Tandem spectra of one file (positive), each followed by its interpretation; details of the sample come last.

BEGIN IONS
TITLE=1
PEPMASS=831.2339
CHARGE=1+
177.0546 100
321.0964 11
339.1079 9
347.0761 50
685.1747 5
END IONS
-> Tentatively COc1cc(-c2oc3cc(OC4OC(C)C(O)C(O)C4O)cc(O)c3c(=O)c2OC2OC(COC(=O)C=Cc3cc(OC)c(O)c(OC)c3)C(O)C(O)C2O)ccc1O or a related isomer (C39H42O20, [M+H]+). Likely class: Flavonoids. Retention 5.6 min.
Peak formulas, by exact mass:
m/z 685.1747 C33H33O16+ loss of C6H10O4
m/z 347.0761 C17H15O8+
m/z 339.1079 C16H19O8+
m/z 321.0964 C16H17O7+
m/z 177.0546 C10H9O3+

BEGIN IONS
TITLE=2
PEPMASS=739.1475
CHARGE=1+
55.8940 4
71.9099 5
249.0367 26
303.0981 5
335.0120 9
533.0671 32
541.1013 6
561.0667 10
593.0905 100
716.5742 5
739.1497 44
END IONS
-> Ranked ion formulas (unconfirmed): C33H32NaO18+, score 0.70. Top candidate: [M+Na]+ of C33H32O18. Assuming C33H32NaO18+: main product ions: 561.0667 C26H18NaO13+, 533.0671 C25H18NaO12+, 303.0981 C18H16NaO3+, 249.0367 C10H10NaO6+. Precursor loses C6H10O4 to 593.0905. Retention 5.9 min.

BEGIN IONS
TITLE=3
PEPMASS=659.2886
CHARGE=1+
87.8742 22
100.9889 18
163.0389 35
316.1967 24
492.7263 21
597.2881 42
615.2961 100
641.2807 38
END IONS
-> Ranked ion formulas (unconfirmed): C24H52O18P+, score 0.49. Precursor loses H2O to 641.2807. Retention 5.3 min.

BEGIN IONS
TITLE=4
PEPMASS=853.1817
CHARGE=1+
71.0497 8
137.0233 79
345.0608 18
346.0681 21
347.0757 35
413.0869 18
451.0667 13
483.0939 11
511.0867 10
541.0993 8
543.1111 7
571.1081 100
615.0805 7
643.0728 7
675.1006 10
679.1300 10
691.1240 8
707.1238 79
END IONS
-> Precursor loses C6H10O4 to 707.1238. Fragments with one fitting formula: 71.0497 C4H7O+. Retention 6.3 min.

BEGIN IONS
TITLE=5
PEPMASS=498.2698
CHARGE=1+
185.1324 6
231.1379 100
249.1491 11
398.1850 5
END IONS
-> Best ion formula, uncertain: C25H40NO9+. Retention 5.7 min.
Peak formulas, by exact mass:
m/z 249.1491 C15H21O3+
m/z 231.1379 C15H19O2+
m/z 185.1324 C14H17+

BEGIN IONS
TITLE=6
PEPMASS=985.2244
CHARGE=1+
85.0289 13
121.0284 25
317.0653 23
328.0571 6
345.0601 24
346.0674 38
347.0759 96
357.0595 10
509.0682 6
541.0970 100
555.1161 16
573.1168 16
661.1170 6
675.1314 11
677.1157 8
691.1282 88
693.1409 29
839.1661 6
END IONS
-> Fragments with one fitting formula: 85.0289 C4H5O2+. Retention 5.8 min.

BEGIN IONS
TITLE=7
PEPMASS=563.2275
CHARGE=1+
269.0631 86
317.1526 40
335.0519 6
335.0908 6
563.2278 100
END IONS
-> Ranked ion formulas (unconfirmed): C30H36NaO9+, score 0.10. Retention 6.6 min.

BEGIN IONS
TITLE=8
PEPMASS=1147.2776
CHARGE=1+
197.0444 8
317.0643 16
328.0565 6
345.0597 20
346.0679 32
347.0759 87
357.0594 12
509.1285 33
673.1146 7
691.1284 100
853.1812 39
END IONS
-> Likely formula C30H26O11 ([2M+Na]+, ion C60H52NaO22+). This ion alone may not settle the call. Retention 5.4 min.
Peak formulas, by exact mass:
m/z 197.0444 C9H9O5+

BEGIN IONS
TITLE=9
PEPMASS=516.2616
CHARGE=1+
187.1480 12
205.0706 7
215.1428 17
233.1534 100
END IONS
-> Ranked ion formulas (unconfirmed): C25H42NO8S+, score 0.30; C28H38NO8+, score 0.13. Retention 5.8 min.

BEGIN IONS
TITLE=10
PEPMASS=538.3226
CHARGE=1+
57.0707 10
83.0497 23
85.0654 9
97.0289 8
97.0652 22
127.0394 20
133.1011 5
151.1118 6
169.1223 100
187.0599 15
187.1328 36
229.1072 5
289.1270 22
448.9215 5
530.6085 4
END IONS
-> Ranked ion formulas (unconfirmed): C25H48NO11+, score 0.79. Top candidate: [M+NH4]+ of C25H44O11. Assuming C25H48NO11+: fragments: 289.1270 C13H21O7+, 229.1072 C11H17O5+, 187.1328 C10H19O3+, 187.0599 C8H11O5+, 169.1223 C10H17O2+, 151.1118 C10H15O+, 133.1011 C10H13+, 127.0394 C6H7O3+, 97.0652 C6H9O+, 97.0289 C5H5O2+, 85.0654 C5H9O+, 83.0497 C5H7O+, 57.0707 C4H9+. Retention 5.5 min.

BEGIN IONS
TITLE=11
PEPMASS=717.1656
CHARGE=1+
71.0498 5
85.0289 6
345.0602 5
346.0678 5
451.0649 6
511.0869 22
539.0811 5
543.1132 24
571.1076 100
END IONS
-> Ranked ion formulas (unconfirmed): C33H33O18+, score 0.89. Top candidate: [M+H]+ of C33H32O18. Assuming C33H33O18+: fragments: 571.1076 C27H23O14+, 543.1132 C26H23O13+, 539.0811 C26H19O13+, 511.0869 C25H19O12+, 451.0649 C23H15O10+, 345.0602 C17H13O8+, 85.0289 C4H5O2+, 71.0498 C4H7O+. Precursor loses C6H10O4 to 571.1076. Retention 5.9 min.

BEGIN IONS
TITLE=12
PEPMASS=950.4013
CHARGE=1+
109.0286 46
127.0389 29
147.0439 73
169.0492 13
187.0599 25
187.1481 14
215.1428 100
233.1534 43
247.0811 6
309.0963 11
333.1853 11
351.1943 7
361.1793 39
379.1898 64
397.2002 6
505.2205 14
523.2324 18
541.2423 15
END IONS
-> Fragments with one fitting formula: 109.0286 C6H5O2+. Retention 5.1 min.

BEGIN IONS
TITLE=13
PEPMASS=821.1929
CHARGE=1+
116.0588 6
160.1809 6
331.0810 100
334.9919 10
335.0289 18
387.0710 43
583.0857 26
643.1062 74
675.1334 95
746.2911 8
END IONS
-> Precursor loses C6H10O4 to 675.1334. Fragments with one fitting formula: 160.1809 C8H22N3+. Retention 6.0 min.

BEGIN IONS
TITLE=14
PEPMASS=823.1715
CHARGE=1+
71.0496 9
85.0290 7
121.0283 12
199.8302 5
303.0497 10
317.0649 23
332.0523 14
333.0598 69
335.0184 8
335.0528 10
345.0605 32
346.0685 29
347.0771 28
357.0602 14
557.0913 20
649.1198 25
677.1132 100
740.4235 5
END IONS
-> Best ion formula, uncertain: C39H35O20+. Retention 6.3 min.
Peak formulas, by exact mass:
m/z 677.1132 C33H25O16+ loss of C6H10O4
m/z 649.1198 C32H25O15+ loss of C7H10O5
m/z 557.0913 C26H21O14+
m/z 357.0602 C18H13O8+
m/z 347.0771 C17H15O8+
m/z 346.0685 C17H14O8+•
m/z 345.0605 C17H13O8+
m/z 333.0598 C16H13O8+
m/z 332.0523 C16H12O8+•
m/z 317.0649 C16H13O7+
m/z 303.0497 C15H11O7+
m/z 121.0283 C7H5O2+
m/z 85.0290 C4H5O2+
m/z 71.0496 C4H7O+

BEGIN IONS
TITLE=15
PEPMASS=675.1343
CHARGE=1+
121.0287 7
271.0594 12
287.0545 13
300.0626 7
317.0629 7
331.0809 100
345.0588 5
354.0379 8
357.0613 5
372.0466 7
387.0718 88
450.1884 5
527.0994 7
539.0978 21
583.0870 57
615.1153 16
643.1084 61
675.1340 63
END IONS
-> Ranked ion formulas (unconfirmed): C34H27O15+, score 0.71. Top candidate: [M+H]+ of C34H26O15. Assuming C34H27O15+: fragments: 643.1084 C33H23O14+, 615.1153 C32H23O13+, 583.0870 C31H19O12+, 539.0978 C30H19O10+, 527.0994 C29H19O10+, 387.0718 C19H15O9+, 357.0613 C18H13O8+, 331.0809 C17H15O7+, 287.0545 C15H11O6+, 271.0594 C15H11O5+, 121.0287 C7H5O2+. Precursor loses CH4O to 643.1084, C2H4O2 to 615.1153. Retention 5.6 min.

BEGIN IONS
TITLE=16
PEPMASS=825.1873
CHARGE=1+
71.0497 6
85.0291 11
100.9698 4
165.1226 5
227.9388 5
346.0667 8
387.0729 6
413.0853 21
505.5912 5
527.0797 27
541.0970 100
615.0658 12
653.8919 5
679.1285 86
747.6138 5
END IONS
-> Precursor loses C6H10O4 to 679.1285. Fragments with one fitting formula: 85.0291 C4H5O2+, 71.0497 C4H7O+. Retention 6.4 min.

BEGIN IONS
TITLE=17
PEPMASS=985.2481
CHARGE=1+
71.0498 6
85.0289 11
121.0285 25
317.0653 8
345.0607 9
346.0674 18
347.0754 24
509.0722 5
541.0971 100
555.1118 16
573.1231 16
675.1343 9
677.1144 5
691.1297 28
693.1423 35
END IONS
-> Fragments with one fitting formula: 85.0289 C4H5O2+, 71.0498 C4H7O+. Retention 5.8 min.

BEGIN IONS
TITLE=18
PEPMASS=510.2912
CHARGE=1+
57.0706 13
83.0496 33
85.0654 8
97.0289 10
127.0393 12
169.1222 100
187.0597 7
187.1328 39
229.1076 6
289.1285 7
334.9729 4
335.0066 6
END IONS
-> Best ion formula, uncertain: C23H44NO11+. Retention 5.5 min.
Peak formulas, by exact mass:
m/z 289.1285 C13H21O7+
m/z 229.1076 C11H17O5+
m/z 187.1328 C10H19O3+
m/z 187.0597 C8H11O5+
m/z 169.1222 C10H17O2+
m/z 127.0393 C6H7O3+
m/z 97.0289 C5H5O2+
m/z 85.0654 C5H9O+
m/z 83.0496 C5H7O+
m/z 57.0706 C4H9+

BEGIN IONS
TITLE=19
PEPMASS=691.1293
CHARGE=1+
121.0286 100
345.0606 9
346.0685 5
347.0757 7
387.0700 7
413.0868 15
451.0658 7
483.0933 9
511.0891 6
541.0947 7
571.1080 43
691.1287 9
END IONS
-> Best ion formula, uncertain: C34H27O16+. Retention 6.4 min.
Peak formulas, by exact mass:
m/z 691.1287 C34H27O16+ (precursor)
m/z 571.1080 C27H23O14+ loss of C7H4O2
m/z 541.0947 C33H17O8+ loss of CH10O8
m/z 511.0891 C25H19O12+ loss of C9H8O4
m/z 483.0933 C24H19O11+
m/z 451.0658 C23H15O10+
m/z 413.0868 C21H17O9+
m/z 387.0700 C19H15O9+
m/z 347.0757 C17H15O8+
m/z 345.0606 C17H13O8+
m/z 121.0286 C7H5O2+

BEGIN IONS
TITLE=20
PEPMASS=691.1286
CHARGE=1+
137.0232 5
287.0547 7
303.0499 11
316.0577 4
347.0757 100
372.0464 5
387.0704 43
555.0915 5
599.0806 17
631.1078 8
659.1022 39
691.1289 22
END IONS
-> Best ion formula, uncertain: C32H28NaO16+. This ion alone may not settle the call. Retention 5.7 min.
Peak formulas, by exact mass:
m/z 691.1289 C32H28NaO16+ (precursor)
m/z 659.1022 C31H24NaO15+ loss of CH4O
m/z 303.0499 C15H11O7+
m/z 287.0547 C15H11O6+
m/z 137.0232 C7H5O3+

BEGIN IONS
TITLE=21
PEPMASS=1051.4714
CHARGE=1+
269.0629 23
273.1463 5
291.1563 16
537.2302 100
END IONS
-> Best ion formula, uncertain: C50H76NaO22+. Much of the strong signal is not assigned to this ion. Retention 5.3 min.

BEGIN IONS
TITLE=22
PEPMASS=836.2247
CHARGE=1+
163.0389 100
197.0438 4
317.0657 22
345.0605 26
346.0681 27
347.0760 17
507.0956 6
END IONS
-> Likely formula C37H38O21 ([M+NH4]+, ion C37H42NO21+). Retention 5.4 min.
Peak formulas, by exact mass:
m/z 347.0760 C17H15O8+
m/z 346.0681 C17H14O8+•
m/z 345.0605 C17H13O8+
m/z 317.0657 C16H13O7+
m/z 197.0438 C9H9O5+
m/z 163.0389 C9H7O3+

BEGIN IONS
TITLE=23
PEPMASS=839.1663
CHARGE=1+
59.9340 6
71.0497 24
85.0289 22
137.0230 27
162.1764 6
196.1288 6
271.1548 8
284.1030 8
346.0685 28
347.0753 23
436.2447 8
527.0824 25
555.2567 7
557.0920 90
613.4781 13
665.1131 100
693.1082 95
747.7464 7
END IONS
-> Precursor loses C6H10O4 to 693.1082. Fragments with one fitting formula: 85.0289 C4H5O2+, 71.0497 C4H7O+. Retention 6.0 min.

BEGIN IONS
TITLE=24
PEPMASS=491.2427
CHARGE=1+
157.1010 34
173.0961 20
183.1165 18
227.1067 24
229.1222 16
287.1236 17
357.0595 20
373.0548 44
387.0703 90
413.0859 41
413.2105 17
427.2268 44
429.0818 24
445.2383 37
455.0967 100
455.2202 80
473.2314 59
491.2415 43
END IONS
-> Composition C30H35O6+; not identified further. Retention 5.2 min.
Peak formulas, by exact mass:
m/z 491.2415 C30H35O6+ (precursor)
m/z 473.2314 C30H33O5+ loss of H2O
m/z 455.2202 C30H31O4+ loss of 2 H2O
m/z 445.2383 C29H33O4+ loss of CH2O2
m/z 427.2268 C29H31O3+ loss of CH2O2 + H2O
m/z 413.2105 C28H29O3+ loss of C2H6O3
m/z 229.1222 C15H17O2+
m/z 227.1067 C15H15O2+
m/z 183.1165 C14H15+
m/z 173.0961 C12H13O+
m/z 157.1010 C12H13+

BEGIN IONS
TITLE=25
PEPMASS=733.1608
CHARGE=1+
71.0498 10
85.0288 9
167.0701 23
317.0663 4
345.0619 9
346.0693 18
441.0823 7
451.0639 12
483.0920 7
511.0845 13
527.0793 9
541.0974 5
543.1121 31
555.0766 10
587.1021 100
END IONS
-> Ranked ion formulas (unconfirmed): C31H34NaO19+, score 0.17. Precursor loses C6H10O4 to 587.1021. Fragments with one fitting formula: 85.0288 C4H5O2+, 71.0498 C4H7O+. Retention 5.8 min.

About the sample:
Organism: Tetraneuris herbacea
MS platform: Orbitrap Fusion
Setting: botanical garden, adult live plants
Material: leaf
Study: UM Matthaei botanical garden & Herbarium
